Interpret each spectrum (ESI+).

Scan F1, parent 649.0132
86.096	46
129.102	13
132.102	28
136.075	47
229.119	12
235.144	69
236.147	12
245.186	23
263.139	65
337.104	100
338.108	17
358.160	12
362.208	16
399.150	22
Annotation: By mass alone: 86.096 C5H12N+. Commonly read as 86.096 (leucine or isoleucine immonium), though other structures fit. No formula scored well. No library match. It comes off at 236 s.

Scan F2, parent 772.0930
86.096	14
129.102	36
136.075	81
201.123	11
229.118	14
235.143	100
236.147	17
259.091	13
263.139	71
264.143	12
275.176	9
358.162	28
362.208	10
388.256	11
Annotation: By mass alone: 86.096 C5H12N+. No formula scored well. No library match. It comes off at 239 s.

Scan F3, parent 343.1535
93.070	4	C7H9+
95.050	4	C6H7O+
97.066	4	C6H9O+
99.041	4
105.033	93	C7H5O+
105.069	4
106.037	9
123.042	4
125.058	4	C7H9O2+
153.057	5
153.091	4	C9H13O2+
163.075	100	C10H11O2+
164.078	13
181.049	17	C9H9O4+
Annotation: [M+H]+ of C20H22O5; best candidate, uncertain: Di(propylene glycol) dibenzoate, CC(COCC(C)OC(=O)c1ccccc1)OC(=O)c1ccccc1. Estimated probability 0.58. It comes off at 252 s.
Candidates for C20H22O5 [M+H]+, with the chance of each: Di(propylene glycol) dibenzoate, CC(COCC(C)OC(=O)c1ccccc1)OC(=O)c1ccccc1 0.58; 2-(2-benzoyloxypropoxy)propyl benzoate, CC(COC(=O)c1ccccc1)OCC(C)OC(=O)c1ccccc1 0.11; 3-(3-benzoyloxypropoxy)propyl benzoate, O=C(OCCCOCCCOC(=O)c1ccccc1)c1ccccc1 0.10; 2-(1-benzoyloxypropan-2-yloxy)propyl benzoate, CC(COC(=O)c1ccccc1)OC(C)COC(=O)c1ccccc1 0.09; none of these 0.12

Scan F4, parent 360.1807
81.066	4
93.069	3
99.043	4	C5H7O2+
105.033	89	C7H5O+
106.036	8
109.065	4
119.086	3
123.078	4
133.102	4
143.107	4
147.079	4
155.108	4
163.075	100	C10H11O2+
164.080	11
Annotation: [M+NH4]+ of C20H22O5; best candidate, uncertain: Di(propylene glycol) dibenzoate, CC(COCC(C)OC(=O)c1ccccc1)OC(=O)c1ccccc1. Likely class: Benzene and substituted derivatives. Estimated probability 0.61. It comes off at 253 s.
Candidates for C20H22O5 [M+NH4]+, with the chance of each: Di(propylene glycol) dibenzoate, CC(COCC(C)OC(=O)c1ccccc1)OC(=O)c1ccccc1 0.61; 2-(2-benzoyloxypropoxy)propyl benzoate, CC(COC(=O)c1ccccc1)OCC(C)OC(=O)c1ccccc1 0.14; 2-(1-benzoyloxypropan-2-yloxy)propyl benzoate, CC(COC(=O)c1ccccc1)OC(C)COC(=O)c1ccccc1 0.06; 3-(3-benzoyloxypropoxy)propyl benzoate, O=C(OCCCOCCCOC(=O)c1ccccc1)c1ccccc1 0.04; none of these 0.15

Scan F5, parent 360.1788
105.033	74	C7H5O+
106.035	4
107.084	5	C8H11+
111.079	4
121.101	4	C9H13+
135.119	4
145.098	3
153.090	3
161.132	3
163.076	100	C10H11O2+
164.078	13
200.161	4
Annotation: [M+NH4]+ of C20H22O5; best candidate, uncertain: Di(propylene glycol) dibenzoate, CC(COCC(C)OC(=O)c1ccccc1)OC(=O)c1ccccc1. Estimated probability 0.62. It comes off at 263 s.
Candidates for C20H22O5 [M+NH4]+, with the chance of each: Di(propylene glycol) dibenzoate, CC(COCC(C)OC(=O)c1ccccc1)OC(=O)c1ccccc1 0.62; 2-(2-benzoyloxypropoxy)propyl benzoate, CC(COC(=O)c1ccccc1)OCC(C)OC(=O)c1ccccc1 0.14; 2-(1-benzoyloxypropan-2-yloxy)propyl benzoate, CC(COC(=O)c1ccccc1)OC(C)COC(=O)c1ccccc1 0.06; 3-(3-benzoyloxypropoxy)propyl benzoate, O=C(OCCCOCCCOC(=O)c1ccccc1)c1ccccc1 0.04; none of these 0.14

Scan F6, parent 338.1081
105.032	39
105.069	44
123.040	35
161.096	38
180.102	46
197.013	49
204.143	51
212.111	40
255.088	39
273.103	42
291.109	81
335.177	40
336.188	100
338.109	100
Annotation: Best ion formula, uncertain: C18H18NaO5+. What was isolated is the M+1 isotope of that ion. It comes off at 265 s.

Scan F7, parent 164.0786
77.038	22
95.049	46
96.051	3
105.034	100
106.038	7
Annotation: Ion formula C10H11O2+; adduct and structure open. What was isolated is the M+1 isotope of that ion. Estimated probability 0.97. It comes off at 267 s.

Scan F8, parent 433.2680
120.080	13	C8H10N+
128.106	8	C7H14NO+
154.124	5
215.024	6
240.196	11	C14H26NO2+
256.170	7	C17H22NO+
274.179	57	C17H24NO2+
275.184	7
313.097	5
320.185	100	C18H26NO4+
321.187	12
431.205	7
431.239	6
431.295	8
Annotation: Ion C24H37N2O5+, likely [M+H]+ of C24H36N2O5; structure open. Estimated probability 0.80. It comes off at 272 s.

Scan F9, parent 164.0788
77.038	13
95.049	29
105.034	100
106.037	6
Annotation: Ion C10H11O2+, likely [M+H]+ of C10H10O2; structure open. What was isolated is the M+1 isotope of that ion. Estimated probability 0.91. It comes off at 274 s.

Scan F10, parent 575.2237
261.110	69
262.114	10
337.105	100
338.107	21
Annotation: Best ion formula, uncertain: C31H36NaO9+. Estimated probability 0.60. It comes off at 277 s.

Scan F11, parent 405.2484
83.086	20	C6H11+
97.100	51	C7H13+
107.085	22	C8H11+
125.096	98	C8H13O+
153.090	20	C9H13O2+
171.102	34	C9H15O3+
189.112	67	C9H17O4+
217.144	77	C11H21O4+
227.128	49	C12H19O4+
245.138	100	C12H21O5+
246.146	11
369.227	13	C20H33O6+
387.238	15	C20H35O7+
403.210	14
Annotation: Best ion formula, uncertain: C20H37O8+. It comes off at 279 s.

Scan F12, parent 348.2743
81.068	27	C6H9+
93.070	24	C7H9+
107.085	30	C8H11+
109.102	55	C8H13+
125.095	26	C8H13O+
149.132	25	C11H17+
155.106	59	C9H15O2+
173.118	54	C9H17O3+
188.144	54	C13H18N+
234.150	100
235.151	24
247.084	40
277.215	29	C18H29O2+
287.117	40
Annotation: Best ion formula, uncertain: C18H38NO5+. Estimated probability 0.84. It comes off at 284 s.

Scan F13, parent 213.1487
77.038	6	C6H5+
81.069	3
95.050	14	C6H7O+
95.085	5	C7H11+
105.033	100	C7H5O+
106.036	9
131.083	3
149.059	27
150.064	5
169.075	15
193.076	8
211.081	7
Annotation: Ion formula C12H21O3+; adduct and structure open. This scan alone may not settle the call. Estimated probability 0.97. It comes off at 286 s.

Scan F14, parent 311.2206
93.070	5	C7H9+
105.033	47	C7H5O+
107.082	5
109.102	3
121.102	3
123.079	7
133.101	4
143.072	4
147.118	4
149.060	100	C9H9O2+
150.063	5
195.186	10
309.201	8
309.254	7
Annotation: Ion C18H31O4+, likely [M+H]+ of C18H30O4; structure open. Estimated probability 0.70. It comes off at 287 s.

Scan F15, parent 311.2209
81.070	5	C6H9+
95.085	5	C7H11+
105.033	36	C7H5O+
107.086	5	C8H11+
109.101	6	C8H13+
123.077	5
128.144	4
133.101	8	C10H13+
135.114	5
149.059	100	C9H9O2+
163.114	5
175.111	5
309.203	10
309.258	7
Annotation: Ion C18H31O4+, likely [M+H]+ of C18H30O4; structure open. Estimated probability 0.71. It comes off at 289 s.

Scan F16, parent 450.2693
97.100	16	C7H13+
125.096	56	C8H13O+
143.105	9	C8H15O2+
153.091	10	C9H13O2+
171.102	27	C9H15O3+
189.112	56	C9H17O4+
227.128	94	C12H19O4+
228.132	10
245.139	100	C12H21O5+
246.140	14
397.222	16	C21H33O7+
415.232	22	C21H35O8+
447.242	8
448.238	8
Annotation: Best ion formula, uncertain: C21H40NO9+. It comes off at 290 s.

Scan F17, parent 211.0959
77.040	10
79.054	4
95.049	15	C6H7O+
105.033	100	C7H5O+ benzoyl
106.035	4
107.050	4
149.060	44	C9H9O2+ (piece *CCOC(=O)c1ccccc1)
150.065	4
Annotation: [M+H]+ of C11H14O4, probably 2-(2-Hydroxyethoxy)ethyl benzoate, O=C(OCCOCCO)c1ccccc1. Estimated probability 0.74. It comes off at 292 s.
Candidates for C11H14O4 [M+H]+, with the chance of each: 2-(2-Hydroxyethoxy)ethyl benzoate, O=C(OCCOCCO)c1ccccc1 0.74; none of these 0.26

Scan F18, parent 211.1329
77.039	6	C6H5+
81.034	5	C5H5O+
81.069	7	C6H9+
95.049	24	C6H7O+
95.084	6
97.068	5
105.034	100	C7H5O+
106.038	9
107.087	6
128.984	6
131.087	5
149.060	58	C9H9O2+
199.045	5
Annotation: Ion C12H19O3+, likely [M+H]+ of C12H18O3; structure open. Estimated probability 0.83. It comes off at 297 s.

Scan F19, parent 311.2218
81.068	10	C6H9+
93.070	11	C7H9+
95.086	10	C7H11+
105.033	44	C7H5O+
107.086	10	C8H11+
109.103	8	C8H13+
111.044	9	C6H7O2+
119.084	8	C9H11+
135.115	8	C10H15+
137.095	7	C9H13O+
145.101	8	C11H13+
149.059	100	C9H9O2+
163.112	8	C11H15O+
293.212	12	C18H29O3+
Annotation: Ion C18H31O4+, likely [M+H]+ of C18H30O4; structure open. Estimated probability 0.84. It comes off at 298 s.

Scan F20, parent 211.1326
79.051	4
81.068	5
93.068	5	C7H9+
95.048	12	C6H7O+
105.034	100	C7H5O+
105.070	5	C8H9+
106.037	5
107.084	4
131.084	3
149.060	36	C9H9O2+
Annotation: Ion C12H19O3+, likely [M+H]+ of C12H18O3; structure open. Estimated probability 0.84. It comes off at 298 s.

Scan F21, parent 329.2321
81.069	7	C6H9+
95.049	7	C6H7O+
97.101	7	C7H13+
105.033	31	C7H5O+
109.101	9	C8H13+
125.095	8	C8H13O+
139.111	10	C9H15O+
149.060	100	C9H9O2+
157.122	11	C9H17O2+
175.112	7	C12H15O+
193.122	25
211.132	25	C12H19O3+
275.200	7	C18H27O2+
293.212	20	C18H29O3+
Annotation: A weak lead: FA 18:2;O3, C18H32O5, [M+H]+. Estimated probability 0.58. It comes off at 300 s.

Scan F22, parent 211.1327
77.039	5	C6H5+
79.057	7
81.033	5	C5H5O+
83.051	6
91.054	9	C7H7+
95.048	17	C6H7O+
105.033	100	C7H5O+
105.072	5
106.037	8
115.053	3
131.085	3
149.059	41	C9H9O2+
150.064	3
Annotation: Ion C12H19O3+, likely [M+H]+ of C12H18O3; structure open. Estimated probability 0.85. It comes off at 301 s.

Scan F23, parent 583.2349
143.085	32	C11H11+
201.128	26	C14H17O+
267.159	15
283.128	11	C16H20NaO3+
337.105	13
343.152	13	C18H24NaO5+
403.168	18	C20H28NaO7+
463.195	37
523.215	62	C24H36NaO11+
524.219	17
580.353	19
581.305	14
581.365	21
583.236	100	C26H40NaO13+ (precursor)
Annotation: Best ion formula, uncertain: C26H40NaO13+. Estimated probability 0.58. It comes off at 303 s.

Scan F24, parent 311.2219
79.054	7	C6H7+
95.086	8	C7H11+
105.033	38	C7H5O+
105.070	5	C8H9+
109.103	6
119.084	5	C9H11+
121.065	5	C8H9O+
123.080	7	C8H11O+
133.100	5	C10H13+
141.126	6	C9H17O+
145.101	5	C11H13+
149.060	67	C9H9O2+
193.124	6	C12H17O2+
309.131	100
Annotation: Best ion formula, uncertain: C18H31O4+. Estimated probability 0.74. It comes off at 308 s.

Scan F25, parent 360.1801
95.085	6	C7H11+
105.033	87	C7H5O+
106.035	4
107.087	5
109.101	5	C8H13+
125.096	4
149.100	3
151.111	4	C10H15O+
163.075	100	C10H11O2+
164.078	9
202.160	4
215.022	3
Annotation: [M+NH4]+ of C20H22O5; best candidate, uncertain: Di(propylene glycol) dibenzoate, CC(COCC(C)OC(=O)c1ccccc1)OC(=O)c1ccccc1. Likely class: Benzene and substituted derivatives. Estimated probability 0.62. It comes off at 313 s.
Candidates for C20H22O5 [M+NH4]+, with the chance of each: Di(propylene glycol) dibenzoate, CC(COCC(C)OC(=O)c1ccccc1)OC(=O)c1ccccc1 0.62; 2-(2-benzoyloxypropoxy)propyl benzoate, CC(COC(=O)c1ccccc1)OCC(C)OC(=O)c1ccccc1 0.14; 2-(1-benzoyloxypropan-2-yloxy)propyl benzoate, CC(COC(=O)c1ccccc1)OC(C)COC(=O)c1ccccc1 0.06; 3-(3-benzoyloxypropoxy)propyl benzoate, O=C(OCCCOCCCOC(=O)c1ccccc1)c1ccccc1 0.04; none of these 0.14

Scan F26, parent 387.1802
93.070	17	C7H9+
105.069	100	C8H9+
106.073	11
107.086	5	C8H11+
109.104	6
121.064	20	C8H9O+
131.085	5	C10H11+
135.080	6	C9H11O+
137.097	8	C9H13O+
147.117	4	C11H15+
149.061	6
161.097	5	C11H13O+
165.091	6	C10H13O2+
177.125	6
Annotation: Ion C22H27O6+, likely [M+H]+ of C22H26O6; structure open. Estimated probability 0.89. It comes off at 315 s.
Candidates for C22H26O6 [M+H]+, with the chance of each: Cc1ccc(C2OC3COC(c4ccc(C)cc4)OC3C(C(O)CO)O2)cc1 0.51; Cc1ccc(C2OCC(C3OC(c4ccc(C)cc4)OC3C(O)CO)O2)cc1 0.05; Cc1ccc(C2OCC(C(O)C(O)C3COC(c4ccc(C)cc4)O3)O2)cc1 0.04; none of these 0.40

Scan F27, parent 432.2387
93.070	15	C7H9+
105.070	100	C8H9+
106.071	9
107.086	11	C8H11+
109.102	10	C8H13+
121.064	47	C8H9O+
122.068	8
125.096	15	C8H13O+
129.056	17	C6H9O3+
147.066	10	C6H11O4+
149.062	12
151.113	8
227.126	12	C12H19O4+
245.140	18
Annotation: Ion C24H34NO6+, likely [M+NH4]+ of C24H30O6; structure open. This scan alone may not settle the call. Estimated probability 0.92. It comes off at 322 s.

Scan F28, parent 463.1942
105.069	5	C8H9+
125.096	3	C8H13O+
139.113	3	C9H15O+
227.127	4
233.077	4	C11H14NaO4+
243.084	4
245.131	2
251.133	3
347.112	25	C16H20NaO7+
348.112	6
443.268	3
460.271	3
461.281	6
463.194	100	C22H32NaO9+ (precursor)
Annotation: Best ion formula, uncertain: C22H32NaO9+. This scan alone may not settle the call. Estimated probability 0.79. It comes off at 322 s.

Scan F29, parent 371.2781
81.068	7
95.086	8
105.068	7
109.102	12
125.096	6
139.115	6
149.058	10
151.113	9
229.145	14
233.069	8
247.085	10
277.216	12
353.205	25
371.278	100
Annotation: Best ion formula, uncertain: C21H39O5+. This scan alone may not settle the call. It comes off at 329 s.

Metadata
Organism or sample type: Homo sapiens
Instrument: maXis
Preparation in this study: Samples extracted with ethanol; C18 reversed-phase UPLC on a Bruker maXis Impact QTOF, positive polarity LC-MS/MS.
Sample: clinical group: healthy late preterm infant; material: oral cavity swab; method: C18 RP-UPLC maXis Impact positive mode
